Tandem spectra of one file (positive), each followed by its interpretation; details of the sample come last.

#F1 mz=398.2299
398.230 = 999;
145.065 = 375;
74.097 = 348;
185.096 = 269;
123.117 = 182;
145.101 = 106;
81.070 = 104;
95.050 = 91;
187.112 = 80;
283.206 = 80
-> Best ion formula, uncertain: C22H33NNaO4+. This ion alone may not settle the call. Retention time: 6.7 min.
Fragment ions: 398.230: C22H33NNaO4+ precursor; 283.206: C20H27O+; 187.112: C13H15O+; 185.096: C13H13O+; 145.065: C10H9O+; 95.050: C6H7O+; 81.070: C6H9+; 74.097: C4H12N+

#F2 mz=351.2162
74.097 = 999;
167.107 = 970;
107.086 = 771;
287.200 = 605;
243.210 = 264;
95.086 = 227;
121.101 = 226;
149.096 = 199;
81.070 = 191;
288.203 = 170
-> C20H31O5+; most likely C20H30O5 as [M+H]+. No structure assigned. Retention time: 6.7 min.
Fragment ions: 287.200: C19H27O2+ (CH2O2 + H2O lost); 243.210: C18H27+; 167.107: C10H15O2+; 149.096: C10H13O+; 107.086: C8H11+; 95.086: C7H11+; 81.070: C6H9+

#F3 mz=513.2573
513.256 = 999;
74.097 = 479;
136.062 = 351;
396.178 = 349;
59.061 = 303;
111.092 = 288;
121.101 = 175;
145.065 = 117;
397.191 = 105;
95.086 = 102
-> Low-mass fragments fit 111.092 C6H11N2+, 95.086 C7H11+. Formula: undetermined. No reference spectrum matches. Retention time: 6.6 min.

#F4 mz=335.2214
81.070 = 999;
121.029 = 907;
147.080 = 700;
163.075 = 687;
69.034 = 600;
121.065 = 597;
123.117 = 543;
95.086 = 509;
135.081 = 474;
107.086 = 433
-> C20H31O4+; most likely C20H30O4 as [M+H]+. No structure assigned. Retention time: 6.7 min.
Fragment ions: 163.075: C10H11O2+; 147.080: C10H11O+; 135.081: C9H11O+; 121.065: C8H9O+; 121.029: C7H5O2+; 107.086: C8H11+; 95.086: C7H11+; 81.070: C6H9+; 69.034: C4H5O+

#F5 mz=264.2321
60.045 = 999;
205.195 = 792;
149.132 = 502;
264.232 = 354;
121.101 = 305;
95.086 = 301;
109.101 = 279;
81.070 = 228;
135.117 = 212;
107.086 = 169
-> C17H30NO+; most likely C17H29NO as [M+H]+. No structure assigned. Retention time: 6.6 min.
Fragment ions: 264.232: C17H30NO+ precursor; 205.195: C15H25+ (C2H5NO lost); 149.132: C11H17+; 109.101: C8H13+; 107.086: C8H11+; 95.086: C7H11+; 81.070: C6H9+; 60.045: C2H6NO+

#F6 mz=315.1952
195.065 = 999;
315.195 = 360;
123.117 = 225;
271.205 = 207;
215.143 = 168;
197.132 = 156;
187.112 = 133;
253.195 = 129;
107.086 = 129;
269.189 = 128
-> Composition C20H27O3+; not identified further. Retention time: 6.7 min.
Fragment ions: 315.195: C20H27O3+ precursor; 271.205: C19H27O+ (CO2 lost); 253.195: C19H25+ (CH2O3 lost); 215.143: C15H19O+; 197.132: C15H17+; 187.112: C13H15O+; 107.086: C8H11+

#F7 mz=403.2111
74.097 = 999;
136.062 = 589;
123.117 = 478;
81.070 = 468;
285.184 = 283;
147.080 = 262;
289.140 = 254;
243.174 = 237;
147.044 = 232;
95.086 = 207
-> Best ion formula, uncertain: C23H31O6+. Retention time: 6.7 min.
Fragment ions: 285.184: C19H25O2+; 243.174: C17H23O+; 147.080: C10H11O+; 147.044: C9H7O2+; 95.086: C7H11+; 81.070: C6H9+

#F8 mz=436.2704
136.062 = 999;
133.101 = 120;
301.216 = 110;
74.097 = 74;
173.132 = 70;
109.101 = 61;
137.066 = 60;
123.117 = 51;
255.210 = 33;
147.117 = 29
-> Best ion formula, uncertain: C24H38NO6+. This scan alone may not settle the call. Retention time: 6.7 min.

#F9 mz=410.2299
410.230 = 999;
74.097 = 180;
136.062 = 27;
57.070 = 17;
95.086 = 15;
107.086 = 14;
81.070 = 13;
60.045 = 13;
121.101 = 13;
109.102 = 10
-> Best ion formula, uncertain: C23H33NNaO4+. This ion alone may not settle the call. Retention time: 6.7 min.
Fragment ions: 410.230: C23H33NNaO4+ precursor; 109.102: C8H13+; 107.086: C8H11+; 95.086: C7H11+; 81.070: C6H9+; 74.097: C4H12N+; 60.045: C2H6NO+; 57.070: C4H9+

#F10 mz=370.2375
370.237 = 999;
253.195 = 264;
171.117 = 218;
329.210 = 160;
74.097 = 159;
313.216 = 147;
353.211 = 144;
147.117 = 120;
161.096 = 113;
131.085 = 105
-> Best ion formula, uncertain: C23H32NO3+. Retention time: 6.6 min.
Fragment ions: 370.237: C23H32NO3+ precursor; 353.211: C23H29O3+ (NH3 lost); 313.216: C21H29O2+ (C2H3NO lost); 253.195: C19H25+; 161.096: C11H13O+; 74.097: C4H12N+

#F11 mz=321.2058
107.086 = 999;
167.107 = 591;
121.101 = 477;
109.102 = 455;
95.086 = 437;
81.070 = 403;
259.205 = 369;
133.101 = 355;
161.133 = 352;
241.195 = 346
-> C19H29O4+; most likely C19H28O4 as [M+H]+. No structure assigned. Retention time: 6.8 min.
Fragment ions: 259.205: C18H27O+ (CH2O3 lost); 241.195: C18H25+ (CH4O4 lost); 167.107: C10H15O2+; 161.133: C12H17+; 109.102: C8H13+; 107.086: C8H11+; 95.086: C7H11+; 81.070: C6H9+

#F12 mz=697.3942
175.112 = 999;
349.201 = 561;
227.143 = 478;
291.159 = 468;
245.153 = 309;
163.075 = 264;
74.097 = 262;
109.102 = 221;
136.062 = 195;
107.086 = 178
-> Best ion formula, uncertain: C40H57O10+. Retention time: 6.7 min.
Fragment ions: 349.201: C20H29O5+; 291.159: C17H23O4+; 245.153: C16H21O2+; 227.143: C16H19O+; 175.112: C12H15O+; 163.075: C10H11O2+; 109.102: C8H13+; 107.086: C8H11+

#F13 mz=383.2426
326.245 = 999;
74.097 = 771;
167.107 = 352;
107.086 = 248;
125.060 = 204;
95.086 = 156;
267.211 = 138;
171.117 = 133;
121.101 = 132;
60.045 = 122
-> Best ion formula, uncertain: C21H35O6+. Retention time: 6.8 min.
Fragment ions: 267.211: C20H27+; 167.107: C10H15O2+; 125.060: C7H9O2+; 107.086: C8H11+; 95.086: C7H11+

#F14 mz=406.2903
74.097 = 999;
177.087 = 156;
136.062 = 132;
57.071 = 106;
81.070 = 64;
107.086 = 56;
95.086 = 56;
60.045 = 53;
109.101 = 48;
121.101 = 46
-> Low-mass fragments fit 107.086 C8H11+, 95.086 C7H11+, 81.070 C6H9+, 74.097 C4H12N+. Formula: undetermined. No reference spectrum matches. Retention time: 6.7 min.

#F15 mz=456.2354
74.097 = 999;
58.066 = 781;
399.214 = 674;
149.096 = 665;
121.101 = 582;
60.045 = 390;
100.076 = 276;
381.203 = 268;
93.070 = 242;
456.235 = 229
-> Best ion formula, uncertain: C24H35NNaO6+. This ion alone may not settle the call. Retention time: 6.7 min.
Fragment ions: 456.235: C24H35NNaO6+ precursor; 399.214: C22H32NaO5+ (C2H3NO lost); 381.203: C22H30NaO4+ (C2H5NO2 lost); 149.096: C10H13O+; 100.076: C5H10NO+; 93.070: C7H9+; 74.097: C4H12N+; 60.045: C2H6NO+; 58.066: C3H8N+

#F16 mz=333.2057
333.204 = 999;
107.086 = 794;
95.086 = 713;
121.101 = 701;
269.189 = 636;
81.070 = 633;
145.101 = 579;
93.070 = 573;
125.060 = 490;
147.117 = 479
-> Neutral losses: CH2O2 + H2O to 269.189. Low-mass fragments fit 125.060 C7H9O2+, 107.086 C8H11+, 95.086 C7H11+, 93.070 C7H9+, 81.070 C6H9+. Formula: undetermined. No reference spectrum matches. Retention time: 6.7 min.

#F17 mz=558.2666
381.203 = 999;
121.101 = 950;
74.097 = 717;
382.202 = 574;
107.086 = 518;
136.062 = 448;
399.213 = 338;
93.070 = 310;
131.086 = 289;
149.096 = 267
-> Low-mass fragments fit 149.096 C10H13O+, 107.086 C8H11+, 93.070 C7H9+, 74.097 C4H12N+. Formula: undetermined. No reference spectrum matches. Retention time: 6.7 min.

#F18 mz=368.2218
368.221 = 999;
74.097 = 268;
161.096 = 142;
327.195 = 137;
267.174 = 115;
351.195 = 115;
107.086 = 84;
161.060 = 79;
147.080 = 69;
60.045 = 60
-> Best ion formula, uncertain: C23H30NO3+. Retention time: 6.7 min.
Fragment ions: 368.221: C23H30NO3+ precursor; 351.195: C23H27O3+ (NH3 lost); 327.195: C21H27O3+ (C2H3N lost); 267.174: C19H23O+; 161.096: C11H13O+; 161.060: C10H9O2+; 147.080: C10H11O+; 107.086: C8H11+; 74.097: C4H12N+; 60.045: C2H6NO+

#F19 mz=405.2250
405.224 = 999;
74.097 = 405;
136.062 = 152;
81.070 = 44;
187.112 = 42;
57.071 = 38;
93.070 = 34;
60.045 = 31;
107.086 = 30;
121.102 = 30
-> Best ion formula, uncertain: C21H34NaO6+. This scan alone may not settle the call. Retention time: 6.7 min.

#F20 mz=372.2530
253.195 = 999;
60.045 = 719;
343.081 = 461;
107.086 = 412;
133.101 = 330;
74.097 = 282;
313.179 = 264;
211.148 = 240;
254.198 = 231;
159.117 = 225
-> C23H34NO3+; most likely C23H33NO3 as [M+H]+. No structure assigned. Retention time: 6.8 min.
Fragment ions: 313.179: C20H25O3+ (C3H9N lost); 253.195: C19H25+; 211.148: C16H19+; 107.086: C8H11+; 74.097: C4H12N+; 60.045: C2H6NO+

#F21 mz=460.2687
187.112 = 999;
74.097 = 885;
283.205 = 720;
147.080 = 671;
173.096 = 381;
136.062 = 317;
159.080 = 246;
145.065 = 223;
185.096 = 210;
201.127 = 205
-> Best ion formula, uncertain: C26H38NO6+. Retention time: 6.6 min.
Fragment ions: 283.205: C20H27O+; 201.127: C14H17O+; 187.112: C13H15O+; 185.096: C13H13O+; 173.096: C12H13O+; 159.080: C11H11O+; 147.080: C10H11O+; 145.065: C10H9O+; 74.097: C4H12N+

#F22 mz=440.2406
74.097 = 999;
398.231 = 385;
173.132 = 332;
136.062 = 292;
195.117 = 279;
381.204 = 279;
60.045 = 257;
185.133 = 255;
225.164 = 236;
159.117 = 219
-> Best ion formula, uncertain: C24H35NNaO5+. This ion alone may not settle the call. Retention time: 6.6 min.
Fragment ions: 398.231: C22H33NNaO4+ (C2H2O lost); 381.204: C22H30NaO4+ (C2H5NO lost); 225.164: C17H21+; 195.117: C15H15+; 185.133: C14H17+; 74.097: C4H12N+; 60.045: C2H6NO+

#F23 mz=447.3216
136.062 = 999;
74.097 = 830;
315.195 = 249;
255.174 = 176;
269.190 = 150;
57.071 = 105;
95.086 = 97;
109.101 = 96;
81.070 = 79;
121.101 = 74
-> Low-mass fragments fit 109.101 C8H13+, 95.086 C7H11+, 74.097 C4H12N+. Formula: undetermined. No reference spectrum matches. Retention time: 6.6 min.

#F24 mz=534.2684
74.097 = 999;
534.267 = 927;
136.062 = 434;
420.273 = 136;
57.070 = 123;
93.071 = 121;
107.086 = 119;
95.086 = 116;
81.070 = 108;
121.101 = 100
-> Low-mass fragments fit 107.086 C8H11+, 95.086 C7H11+, 81.070 C6H9+, 74.097 C4H12N+. Formula: undetermined. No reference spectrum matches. Retention time: 6.7 min.

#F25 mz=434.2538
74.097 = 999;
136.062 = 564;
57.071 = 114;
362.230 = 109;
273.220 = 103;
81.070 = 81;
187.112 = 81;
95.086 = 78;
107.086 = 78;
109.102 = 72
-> Best ion formula, uncertain: C24H36NO6+. This ion alone may not settle the call. Retention time: 6.6 min.
Fragment ions: 187.112: C13H15O+; 109.102: C8H13+; 107.086: C8H11+; 95.086: C7H11+; 81.070: C6H9+; 57.071: C4H9+

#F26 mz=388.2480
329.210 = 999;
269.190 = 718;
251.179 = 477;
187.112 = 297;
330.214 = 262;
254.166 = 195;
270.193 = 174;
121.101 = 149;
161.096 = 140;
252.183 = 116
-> Best ion formula, uncertain: C23H34NO4+. Retention time: 6.7 min.
Fragment ions: 269.190: C19H25O+; 254.166: C18H22O+•; 251.179: C19H23+; 187.112: C13H15O+; 161.096: C11H13O+

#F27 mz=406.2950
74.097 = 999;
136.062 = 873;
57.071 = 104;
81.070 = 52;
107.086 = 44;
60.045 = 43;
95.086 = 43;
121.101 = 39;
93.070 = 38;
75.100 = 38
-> Best ion formula, uncertain: C24H40NO4+. Retention time: 6.5 min.
Fragment ions: 107.086: C8H11+; 95.086: C7H11+; 81.070: C6H9+; 74.097: C4H12N+; 60.045: C2H6NO+; 57.071: C4H9+

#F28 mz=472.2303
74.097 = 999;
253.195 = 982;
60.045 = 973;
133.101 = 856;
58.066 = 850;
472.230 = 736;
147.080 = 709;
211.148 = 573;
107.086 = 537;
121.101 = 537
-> Low-mass fragments fit 147.080 C10H11O+, 107.086 C8H11+. Formula: undetermined. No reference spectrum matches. Retention time: 6.6 min.

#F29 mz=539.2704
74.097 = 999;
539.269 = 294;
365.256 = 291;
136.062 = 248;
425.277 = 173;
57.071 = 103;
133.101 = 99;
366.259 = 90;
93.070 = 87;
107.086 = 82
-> Low-mass fragments fit 107.086 C8H11+, 93.070 C7H9+, 74.097 C4H12N+. Formula: undetermined. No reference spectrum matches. Retention time: 6.6 min.

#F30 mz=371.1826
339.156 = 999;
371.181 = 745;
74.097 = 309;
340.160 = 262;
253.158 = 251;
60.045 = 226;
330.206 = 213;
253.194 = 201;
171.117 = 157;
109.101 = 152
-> C20H28NaO5+; most likely C20H28O5 as [M+Na]+. No structure assigned. Retention time: 6.7 min.

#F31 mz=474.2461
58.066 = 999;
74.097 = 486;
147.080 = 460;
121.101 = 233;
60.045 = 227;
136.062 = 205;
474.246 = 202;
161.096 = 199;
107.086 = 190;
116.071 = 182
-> Low-mass fragments fit 116.071 C5H10NO2+, 107.086 C8H11+, 74.097 C4H12N+. Formula: undetermined. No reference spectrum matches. Retention time: 6.5 min.

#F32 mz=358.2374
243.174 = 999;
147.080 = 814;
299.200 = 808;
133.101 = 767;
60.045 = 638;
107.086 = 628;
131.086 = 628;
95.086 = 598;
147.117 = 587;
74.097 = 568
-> Best ion formula, uncertain: C22H32NO3+. Retention time: 6.8 min.
Fragment ions: 299.200: C20H27O2+ (C2H5NO lost); 243.174: C17H23O+; 147.080: C10H11O+; 107.086: C8H11+; 95.086: C7H11+; 74.097: C4H12N+; 60.045: C2H6NO+

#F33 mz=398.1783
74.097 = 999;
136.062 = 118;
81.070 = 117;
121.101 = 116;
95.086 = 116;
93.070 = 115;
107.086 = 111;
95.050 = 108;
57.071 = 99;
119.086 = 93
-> Low-mass fragments fit 119.086 C9H11+, 107.086 C8H11+, 95.086 C7H11+, 95.050 C6H7O+, 93.070 C7H9+, 74.097 C4H12N+. Tentative formulas, best first: C23H28NO3S+ (81% of fragment height); C17H29NNaO8+ (81% of fragment height). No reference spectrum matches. Retention time: 6.7 min.

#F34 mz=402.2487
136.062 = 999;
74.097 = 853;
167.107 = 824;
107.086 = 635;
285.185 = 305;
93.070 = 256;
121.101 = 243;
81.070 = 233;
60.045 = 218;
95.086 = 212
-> Best ion formula, uncertain: C20H36NO7+. Retention time: 6.5 min.
Fragment ions: 285.185: C19H25O2+; 167.107: C10H15O2+; 107.086: C8H11+; 95.086: C7H11+; 93.070: C7H9+; 81.070: C6H9+

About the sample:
Source given for the study: environmental samples
Mass spectrometer: Q Exactive HF
Preparation in this study: Soil extracts analysed by LC-MS/MS on a Q Exactive HF in positive mode.
Method: positive mode LC-MS/MS, Q Exactive HF
Material: forest soil
Setting: forest
Project: Tuebingen Forest Soil Meta-Metabolome
Tags: Soil, Meta-Metabolome
